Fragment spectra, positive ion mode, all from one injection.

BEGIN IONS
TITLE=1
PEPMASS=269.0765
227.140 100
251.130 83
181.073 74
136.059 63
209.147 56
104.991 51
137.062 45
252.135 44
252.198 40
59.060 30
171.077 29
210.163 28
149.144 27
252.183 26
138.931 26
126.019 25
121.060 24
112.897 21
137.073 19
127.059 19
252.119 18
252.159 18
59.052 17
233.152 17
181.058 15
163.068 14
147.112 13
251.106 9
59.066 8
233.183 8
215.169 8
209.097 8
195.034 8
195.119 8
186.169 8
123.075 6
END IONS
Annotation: Low-mass fragments fit 126.019 C5H4NO3+, 59.060 C2H7N2+. Eluted at 27 s.

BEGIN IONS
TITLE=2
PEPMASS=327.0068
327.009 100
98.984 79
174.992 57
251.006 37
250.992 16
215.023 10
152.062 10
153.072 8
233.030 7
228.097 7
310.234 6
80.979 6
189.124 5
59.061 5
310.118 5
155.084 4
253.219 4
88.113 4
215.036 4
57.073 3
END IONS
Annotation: The ion is C9H19Cl3O4P+. Eluted at 40 s.

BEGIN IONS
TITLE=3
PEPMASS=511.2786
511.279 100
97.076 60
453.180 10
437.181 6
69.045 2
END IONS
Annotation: Low-mass fragments fit 97.076 C5H9N2+. Tentative formulas, best first: C29H39N2O6+ (63% of fragment height). Eluted at 43 s.

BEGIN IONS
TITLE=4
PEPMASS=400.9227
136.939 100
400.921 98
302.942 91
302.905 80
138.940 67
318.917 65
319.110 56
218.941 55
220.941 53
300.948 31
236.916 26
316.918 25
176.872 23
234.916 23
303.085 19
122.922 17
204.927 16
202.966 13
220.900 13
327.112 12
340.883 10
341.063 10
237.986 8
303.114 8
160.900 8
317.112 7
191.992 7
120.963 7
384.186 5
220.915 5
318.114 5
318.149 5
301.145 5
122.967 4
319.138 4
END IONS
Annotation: Likely inorganic or metal-containing ion. Eluted at 25 s.

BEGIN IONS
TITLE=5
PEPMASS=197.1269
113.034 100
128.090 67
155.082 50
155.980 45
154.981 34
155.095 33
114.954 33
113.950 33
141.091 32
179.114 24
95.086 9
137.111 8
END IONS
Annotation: Low-mass fragments fit 141.091 C8H13O2+, 113.034 C4H5N2O2+, 95.086 C7H11+. Eluted at 68 s.

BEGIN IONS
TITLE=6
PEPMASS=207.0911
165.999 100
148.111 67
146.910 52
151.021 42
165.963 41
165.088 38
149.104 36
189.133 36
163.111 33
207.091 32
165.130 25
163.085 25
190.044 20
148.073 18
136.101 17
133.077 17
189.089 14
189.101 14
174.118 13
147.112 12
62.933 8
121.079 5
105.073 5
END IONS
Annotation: Low-mass fragments fit 147.112 C6H15N2O2+. Eluted at 8 s.

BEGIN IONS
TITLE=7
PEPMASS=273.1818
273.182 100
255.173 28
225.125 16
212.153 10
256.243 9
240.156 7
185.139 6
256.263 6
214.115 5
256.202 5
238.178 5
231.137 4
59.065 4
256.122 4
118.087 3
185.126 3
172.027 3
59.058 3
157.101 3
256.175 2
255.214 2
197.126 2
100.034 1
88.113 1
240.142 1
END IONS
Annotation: Low-mass fragments fit 118.087 C5H12NO2+. Eluted at 76 s.

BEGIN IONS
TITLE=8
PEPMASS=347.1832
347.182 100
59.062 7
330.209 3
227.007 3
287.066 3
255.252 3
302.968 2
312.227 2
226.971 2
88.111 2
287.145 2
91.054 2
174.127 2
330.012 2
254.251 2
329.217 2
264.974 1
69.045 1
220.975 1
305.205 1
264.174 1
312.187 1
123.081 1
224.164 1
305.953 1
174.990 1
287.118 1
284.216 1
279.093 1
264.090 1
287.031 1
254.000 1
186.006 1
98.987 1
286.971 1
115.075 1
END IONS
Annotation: Low-mass fragments fit 174.127 C12H16N+, 123.081 C8H11O+, 115.075 C6H11O2+, 91.054 C7H7+, 69.045 C3H5N2+. Often a marker: 91.054 (benzyl or tropylium); isomers are possible. Eluted at 31 s.

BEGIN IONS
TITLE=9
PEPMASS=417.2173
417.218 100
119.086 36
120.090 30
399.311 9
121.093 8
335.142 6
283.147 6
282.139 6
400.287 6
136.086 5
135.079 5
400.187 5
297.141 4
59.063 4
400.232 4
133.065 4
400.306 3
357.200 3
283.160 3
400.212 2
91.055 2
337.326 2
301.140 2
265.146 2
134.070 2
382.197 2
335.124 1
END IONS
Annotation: Low-mass fragments fit 136.086 C7H10N3+, 119.086 C9H11+. Eluted at 54 s.

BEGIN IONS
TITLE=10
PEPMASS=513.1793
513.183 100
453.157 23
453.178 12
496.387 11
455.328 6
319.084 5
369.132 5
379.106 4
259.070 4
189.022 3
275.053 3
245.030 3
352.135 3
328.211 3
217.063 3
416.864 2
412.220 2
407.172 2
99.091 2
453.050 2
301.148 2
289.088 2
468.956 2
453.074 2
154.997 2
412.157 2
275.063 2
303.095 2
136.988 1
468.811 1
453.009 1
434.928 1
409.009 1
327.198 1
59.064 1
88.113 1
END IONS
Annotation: Precursor loses C2H4O2 to 453.157. Low-mass fragments fit 99.091 C5H11N2+. Eluted at 55 s.

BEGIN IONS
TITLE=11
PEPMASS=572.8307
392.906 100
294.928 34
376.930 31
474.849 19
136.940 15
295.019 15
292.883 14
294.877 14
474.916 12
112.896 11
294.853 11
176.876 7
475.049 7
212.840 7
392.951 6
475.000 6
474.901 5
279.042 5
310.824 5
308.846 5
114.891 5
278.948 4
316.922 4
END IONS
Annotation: Likely inorganic or metal-containing ion. Eluted at 25 s.

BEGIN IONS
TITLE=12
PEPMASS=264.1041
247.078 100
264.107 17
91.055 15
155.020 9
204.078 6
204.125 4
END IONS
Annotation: Precursor loses NH3 to 247.078. Low-mass fragments fit 91.055 C7H7+. Tentative formulas, best first: C14H18NO2S+ (39% of fragment height). Eluted at 39 s.

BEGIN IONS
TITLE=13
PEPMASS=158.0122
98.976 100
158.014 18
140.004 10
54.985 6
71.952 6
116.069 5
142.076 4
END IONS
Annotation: Likely inorganic or metal-containing ion. Eluted at 94 s.

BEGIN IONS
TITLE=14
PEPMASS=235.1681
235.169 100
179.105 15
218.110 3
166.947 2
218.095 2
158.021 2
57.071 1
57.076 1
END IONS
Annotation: Precursor loses C4H8 to 179.105. Tentative formulas, best first: C15H23O2+ (33% of fragment height). Eluted at 89 s.

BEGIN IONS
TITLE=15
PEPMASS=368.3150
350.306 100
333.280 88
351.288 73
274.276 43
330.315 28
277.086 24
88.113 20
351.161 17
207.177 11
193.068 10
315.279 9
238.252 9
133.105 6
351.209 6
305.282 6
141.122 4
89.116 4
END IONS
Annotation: Tentative composition C22H42NO3+. Another ion of the same compound would help confirm this. Eluted at 62 s.

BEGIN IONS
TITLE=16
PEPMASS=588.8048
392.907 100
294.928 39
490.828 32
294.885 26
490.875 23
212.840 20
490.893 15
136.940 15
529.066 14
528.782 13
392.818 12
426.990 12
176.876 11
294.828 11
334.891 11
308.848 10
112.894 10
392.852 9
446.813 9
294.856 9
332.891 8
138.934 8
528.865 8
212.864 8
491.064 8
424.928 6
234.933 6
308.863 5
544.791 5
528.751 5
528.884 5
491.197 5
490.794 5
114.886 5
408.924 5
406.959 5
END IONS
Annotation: Likely inorganic or metal-containing ion. Eluted at 25 s.

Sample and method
Source: Homo sapiens
Treatment: oleic acid 200 uM
Strain: HuH-7 Lok
Method: positive mode QTOF lipidomics
Time: 24 h
Medium: delipidated serum DMEM
Material: cultured hepatoma cells
Genotype: empty vector control
Study: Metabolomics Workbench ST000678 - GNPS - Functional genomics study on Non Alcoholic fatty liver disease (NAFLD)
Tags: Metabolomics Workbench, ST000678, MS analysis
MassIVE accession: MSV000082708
